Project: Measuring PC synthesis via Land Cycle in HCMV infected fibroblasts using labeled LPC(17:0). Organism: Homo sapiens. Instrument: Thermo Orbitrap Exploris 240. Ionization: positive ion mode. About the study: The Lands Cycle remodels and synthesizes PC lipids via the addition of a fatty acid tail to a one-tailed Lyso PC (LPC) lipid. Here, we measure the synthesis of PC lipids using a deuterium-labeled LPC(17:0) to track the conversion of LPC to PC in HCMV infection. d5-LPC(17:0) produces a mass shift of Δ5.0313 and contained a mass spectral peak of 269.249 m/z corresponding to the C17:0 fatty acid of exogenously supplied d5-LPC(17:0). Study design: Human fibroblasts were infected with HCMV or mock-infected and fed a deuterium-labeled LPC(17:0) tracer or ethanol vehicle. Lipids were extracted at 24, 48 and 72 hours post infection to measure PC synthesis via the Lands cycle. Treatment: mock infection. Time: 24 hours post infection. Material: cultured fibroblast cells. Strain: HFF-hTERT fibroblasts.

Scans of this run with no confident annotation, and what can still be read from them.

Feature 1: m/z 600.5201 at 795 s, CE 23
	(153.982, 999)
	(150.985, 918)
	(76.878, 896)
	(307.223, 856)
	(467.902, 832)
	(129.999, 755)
Reads as inorganic or metal-containing ion.

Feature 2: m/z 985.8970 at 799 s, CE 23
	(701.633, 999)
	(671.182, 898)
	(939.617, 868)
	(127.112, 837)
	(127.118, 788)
The ion is C63H118NO6+. The selected precursor is its M+1 isotope peak.

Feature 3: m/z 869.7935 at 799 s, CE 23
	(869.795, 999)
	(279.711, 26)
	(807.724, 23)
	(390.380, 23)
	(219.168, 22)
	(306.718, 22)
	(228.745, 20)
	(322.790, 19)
Best ion formula, uncertain: C55H106NaO5+. This ion alone may not settle the call.

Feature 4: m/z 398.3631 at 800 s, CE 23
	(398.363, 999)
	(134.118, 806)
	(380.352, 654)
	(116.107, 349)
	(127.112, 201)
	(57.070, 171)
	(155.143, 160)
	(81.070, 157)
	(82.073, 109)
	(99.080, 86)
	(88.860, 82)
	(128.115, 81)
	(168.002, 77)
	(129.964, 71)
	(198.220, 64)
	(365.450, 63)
A weak lead: FA 18:1 amide of diisopropanolamine, C24H47NO3, [M+H]+. The spectrum may be mixed.
Fragment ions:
- 398.363: C24H48NO3+ precursor
- 380.352: C24H46NO2+ loss of H2O
- 155.143: C10H19O+
- 134.118: C6H16NO2+
- 127.112: C8H15O+
- 116.107: C6H14NO+
- 99.080: C6H11O+
- 81.070: C6H9+
- 57.070: C4H9+

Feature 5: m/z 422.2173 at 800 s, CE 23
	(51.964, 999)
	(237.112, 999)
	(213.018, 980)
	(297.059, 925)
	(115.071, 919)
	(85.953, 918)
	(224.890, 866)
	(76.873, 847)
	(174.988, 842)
Best ion formula, uncertain: C22H32NO7+. This scan alone may not settle the call. Some main peaks are unassigned, so the spectrum may be mixed.

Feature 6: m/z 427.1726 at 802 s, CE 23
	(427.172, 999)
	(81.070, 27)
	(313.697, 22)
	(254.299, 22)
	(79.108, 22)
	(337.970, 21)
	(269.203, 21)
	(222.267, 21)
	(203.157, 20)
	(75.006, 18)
Best ion formula, uncertain: C22H28NaO7+. This ion alone may not settle the call.

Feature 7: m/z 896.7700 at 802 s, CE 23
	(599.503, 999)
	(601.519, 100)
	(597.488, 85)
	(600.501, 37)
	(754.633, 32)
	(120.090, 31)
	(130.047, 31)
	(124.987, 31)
Best ion formula, uncertain: C55H103NNaO6+. This ion alone may not settle the call.
Fragment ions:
- 601.519: C39H69O4+
- 599.503: C39H67O4+

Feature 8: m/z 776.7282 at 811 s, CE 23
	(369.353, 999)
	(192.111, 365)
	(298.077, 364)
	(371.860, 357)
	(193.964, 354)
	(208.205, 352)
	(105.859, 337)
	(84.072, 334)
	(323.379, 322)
Best ion formula, uncertain: C53H94NO2+. This scan alone may not settle the call.
